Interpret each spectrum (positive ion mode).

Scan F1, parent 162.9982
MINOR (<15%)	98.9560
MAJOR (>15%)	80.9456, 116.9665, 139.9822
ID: Likely inorganic or metal-containing ion. RT = 171 s

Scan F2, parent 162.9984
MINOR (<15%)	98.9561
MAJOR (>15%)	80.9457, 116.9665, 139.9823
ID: Likely inorganic or metal-containing ion. RT = 161 s

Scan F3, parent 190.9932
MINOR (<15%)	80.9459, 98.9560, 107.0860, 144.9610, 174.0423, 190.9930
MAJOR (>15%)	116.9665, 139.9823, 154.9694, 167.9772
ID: Likely inorganic or metal-containing ion. RT = 164 s

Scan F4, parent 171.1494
MINOR (<15%)	55.0549 [C4H7+ (C5H12N2O lost)], 89.9403, 107.9506, 130.9669, 147.9457
MAJOR (>15%)	72.0451 [C3H6NO+ (C6H13N lost)], 83.0862 [C6H11+ (C3H8N2O lost)], 89.0715 [C3H9N2O+ (C6H10 lost)], 148.9768, 171.1494 [C9H19N2O+ precursor]
ID: Likely formula C9H18N2O ([M+H]+, ion C9H19N2O+). RT = 161 s.
Possible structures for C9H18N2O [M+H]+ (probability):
3-Cyclohexyl-1,1-dimethylurea, CN(C)C(=O)NC1CCCCC1, p=14%
something else, p=86%

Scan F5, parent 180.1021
MINOR (<15%)	79.9491, 80.9457, 134.0965 [C9H12N+ (CH2O2 lost)], 139.9827, 156.9537, 157.9489, 162.0915 [C10H12NO+ (H2O lost)]
MAJOR (>15%)	152.1070 [C9H14NO+ (CO lost)], 174.9850, 180.1020 [C10H14NO2+ precursor]
ID: [M+H]+ of C10H13NO2, probably fusaric acid, CCCCc1ccc(C(=O)O)nc1. RT = 170 s.
Possible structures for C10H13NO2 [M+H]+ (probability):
fusaric acid, CCCCc1ccc(C(=O)O)nc1, p=76%
something else, p=24%

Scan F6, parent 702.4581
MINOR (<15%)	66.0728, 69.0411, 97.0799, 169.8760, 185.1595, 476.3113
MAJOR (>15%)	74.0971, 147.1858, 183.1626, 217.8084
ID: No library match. Formula candidates: C40H64NO9+ (score 0.19, explains 45%). Fragments with one fitting formula: 74.0971 C4H12N+. RT = 160 s

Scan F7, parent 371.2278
MINOR (<15%)	73.0474, 177.1123 [C8H17O4+ from *CCOCCOCCOCCO]
MAJOR (>15%)	89.0603 [C4H9O2+ from *CCOCCO], 91.0577, 133.0862 [C6H13O3+ from *CCOCCOCCO], 218.0476, 285.0087
ID: [M+H]+ of C16H34O9, probably Octaethylene glycol, OCCOCCOCCOCCOCCOCCOCCOCCO. RT = 163 s.
Possible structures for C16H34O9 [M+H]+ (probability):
Octaethylene glycol, OCCOCCOCCOCCOCCOCCOCCOCCO, p=86%
something else, p=14%

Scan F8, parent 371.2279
MINOR (<15%)	200.1673, 223.7404, 268.9772, 285.0098, 303.3376, 345.3224
MAJOR (>15%)	73.0474, 89.0603 [C4H9O2+], 91.0577, 133.0859 [C6H13O3+]
ID: [M+H]+ of C16H34O9; best candidate, uncertain: Octaethylene glycol, OCCOCCOCCOCCOCCOCCOCCOCCO. This ion alone may not settle the call. RT = 157 s

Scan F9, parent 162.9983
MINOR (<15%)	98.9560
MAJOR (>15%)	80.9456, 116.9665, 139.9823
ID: Likely inorganic or metal-containing ion. RT = 166 s

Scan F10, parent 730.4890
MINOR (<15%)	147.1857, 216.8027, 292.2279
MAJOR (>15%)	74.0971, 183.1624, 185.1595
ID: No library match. Formula candidates: C42H68NO9+ (score 0.47, explains 51%). Fragments with one fitting formula: 74.0971 C4H12N+. RT = 163 s

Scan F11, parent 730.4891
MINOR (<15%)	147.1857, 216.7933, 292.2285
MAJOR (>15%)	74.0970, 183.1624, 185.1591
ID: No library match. Formula candidates: C42H68NO9+ (score 0.56, explains 59%). The first would be C42H67NO9 as [M+H]+. Fragments with one fitting formula: 74.0970 C4H12N+. RT = 169 s

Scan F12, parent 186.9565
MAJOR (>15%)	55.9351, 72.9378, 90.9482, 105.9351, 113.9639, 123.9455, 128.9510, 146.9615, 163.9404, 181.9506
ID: Likely inorganic or metal-containing ion. RT = 159 s

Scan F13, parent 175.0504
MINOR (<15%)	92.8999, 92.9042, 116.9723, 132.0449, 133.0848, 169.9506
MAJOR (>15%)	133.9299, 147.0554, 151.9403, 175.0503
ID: Best ion formula, uncertain: C9H7N2O2+. RT = 163 s

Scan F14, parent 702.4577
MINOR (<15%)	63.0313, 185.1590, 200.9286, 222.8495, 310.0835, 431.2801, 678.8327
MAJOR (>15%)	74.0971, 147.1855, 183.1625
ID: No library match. Formula candidates: C40H64NO9+ (score 0.46, explains 52%). Fragments with one fitting formula: 74.0971 C4H12N+. RT = 166 s

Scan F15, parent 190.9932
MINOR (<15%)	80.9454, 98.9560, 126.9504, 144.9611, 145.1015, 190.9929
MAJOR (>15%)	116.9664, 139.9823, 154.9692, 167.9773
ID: Likely inorganic or metal-containing ion. RT = 170 s

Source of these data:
Acquired on: Q Exactive HF
Preparation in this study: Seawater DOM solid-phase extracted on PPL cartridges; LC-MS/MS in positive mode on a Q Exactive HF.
Run details: method: LC-MS/MS positive mode, Q Exactive HF; run type: pooled QC
Study: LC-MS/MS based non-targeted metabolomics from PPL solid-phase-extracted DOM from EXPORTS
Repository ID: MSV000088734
